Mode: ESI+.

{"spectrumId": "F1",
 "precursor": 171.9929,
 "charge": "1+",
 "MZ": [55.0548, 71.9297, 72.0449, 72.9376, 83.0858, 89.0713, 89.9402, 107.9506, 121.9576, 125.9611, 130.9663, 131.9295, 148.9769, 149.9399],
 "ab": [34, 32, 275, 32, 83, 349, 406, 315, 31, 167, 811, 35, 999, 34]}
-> Reads as inorganic or metal-containing ion. Confidence 0.80. tR 182 s.

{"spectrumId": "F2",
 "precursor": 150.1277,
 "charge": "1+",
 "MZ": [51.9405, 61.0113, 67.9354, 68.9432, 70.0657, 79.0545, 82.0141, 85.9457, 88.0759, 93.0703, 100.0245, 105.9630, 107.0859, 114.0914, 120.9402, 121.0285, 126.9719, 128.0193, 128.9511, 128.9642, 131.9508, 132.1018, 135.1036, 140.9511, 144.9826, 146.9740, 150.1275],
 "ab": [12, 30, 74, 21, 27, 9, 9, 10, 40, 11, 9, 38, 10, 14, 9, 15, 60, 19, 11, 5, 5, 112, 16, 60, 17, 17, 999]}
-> Fragments with one fitting formula: 107.0859 C8H11+, 93.0703 C7H9+, 79.0545 C6H7+, 70.0657 C4H8N+. Often a marker: 70.0657 (proline immonium); isomers are possible. No confident formula. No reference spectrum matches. tR 181 s.

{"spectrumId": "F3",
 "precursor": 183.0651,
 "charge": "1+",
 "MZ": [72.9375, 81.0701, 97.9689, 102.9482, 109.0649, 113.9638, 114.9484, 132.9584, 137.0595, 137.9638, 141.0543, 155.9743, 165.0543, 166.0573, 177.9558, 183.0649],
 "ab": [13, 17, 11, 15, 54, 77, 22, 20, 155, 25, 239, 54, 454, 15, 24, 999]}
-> No confident formula. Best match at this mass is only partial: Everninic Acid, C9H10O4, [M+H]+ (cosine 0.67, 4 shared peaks). tR 183 s.

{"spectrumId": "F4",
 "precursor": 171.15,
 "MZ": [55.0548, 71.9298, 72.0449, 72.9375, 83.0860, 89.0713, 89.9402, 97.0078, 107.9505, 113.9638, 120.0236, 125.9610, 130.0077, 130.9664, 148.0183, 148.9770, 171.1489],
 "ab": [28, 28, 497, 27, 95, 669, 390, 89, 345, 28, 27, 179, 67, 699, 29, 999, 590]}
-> Fragments with one fitting formula: 89.0713 C3H9N2O+, 83.0860 C6H11+, 72.0449 C3H6NO+. No confident formula. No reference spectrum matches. tR 180 s.

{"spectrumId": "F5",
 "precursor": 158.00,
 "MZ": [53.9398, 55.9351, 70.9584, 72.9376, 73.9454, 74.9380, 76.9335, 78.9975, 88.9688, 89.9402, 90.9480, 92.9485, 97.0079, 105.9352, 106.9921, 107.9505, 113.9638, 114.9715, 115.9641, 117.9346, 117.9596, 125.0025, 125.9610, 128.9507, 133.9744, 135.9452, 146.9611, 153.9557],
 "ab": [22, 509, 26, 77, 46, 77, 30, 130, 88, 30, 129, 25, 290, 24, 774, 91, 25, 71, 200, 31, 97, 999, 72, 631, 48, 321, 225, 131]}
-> Reads as inorganic or metal-containing ion. Confidence 0.80. tR 181 s.

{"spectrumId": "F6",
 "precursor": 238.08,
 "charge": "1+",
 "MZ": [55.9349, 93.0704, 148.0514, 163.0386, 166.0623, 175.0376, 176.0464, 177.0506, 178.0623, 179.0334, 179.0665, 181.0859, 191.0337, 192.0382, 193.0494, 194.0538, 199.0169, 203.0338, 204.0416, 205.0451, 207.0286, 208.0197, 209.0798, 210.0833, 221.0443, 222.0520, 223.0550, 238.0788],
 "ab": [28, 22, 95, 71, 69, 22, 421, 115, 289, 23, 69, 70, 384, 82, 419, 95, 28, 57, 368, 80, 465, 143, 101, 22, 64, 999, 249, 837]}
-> Ion formula probably C12H13O5+. The selected precursor is its M+1 isotope peak. Confidence 0.70. tR 182 s.

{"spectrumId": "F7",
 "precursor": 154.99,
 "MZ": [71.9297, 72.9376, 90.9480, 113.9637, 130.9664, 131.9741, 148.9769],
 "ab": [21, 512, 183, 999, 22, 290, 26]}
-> Reads as inorganic or metal-containing ion. Confidence 0.80. tR 181 s.

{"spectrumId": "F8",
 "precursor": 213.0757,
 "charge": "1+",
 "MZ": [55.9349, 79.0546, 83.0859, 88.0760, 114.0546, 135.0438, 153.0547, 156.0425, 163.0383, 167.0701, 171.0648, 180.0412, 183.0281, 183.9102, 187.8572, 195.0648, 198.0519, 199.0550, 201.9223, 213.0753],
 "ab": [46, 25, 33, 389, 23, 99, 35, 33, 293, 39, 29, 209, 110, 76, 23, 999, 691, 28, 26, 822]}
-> No confident formula. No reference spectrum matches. tR 181 s.

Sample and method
Sample origin: Euphorbiaceae
Instrument: Q-Exactive Plus
Study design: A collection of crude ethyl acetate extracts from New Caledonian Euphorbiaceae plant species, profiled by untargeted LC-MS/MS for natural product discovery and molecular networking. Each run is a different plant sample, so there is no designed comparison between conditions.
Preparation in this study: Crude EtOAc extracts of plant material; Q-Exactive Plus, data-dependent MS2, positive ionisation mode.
Method: Q-Exactive Plus, ddMS2, positive mode
Material: plant crude extract
Setting: New Caledonia
Extract: ethyl acetate
Project: New Caledonian Euphorbiaceae part1
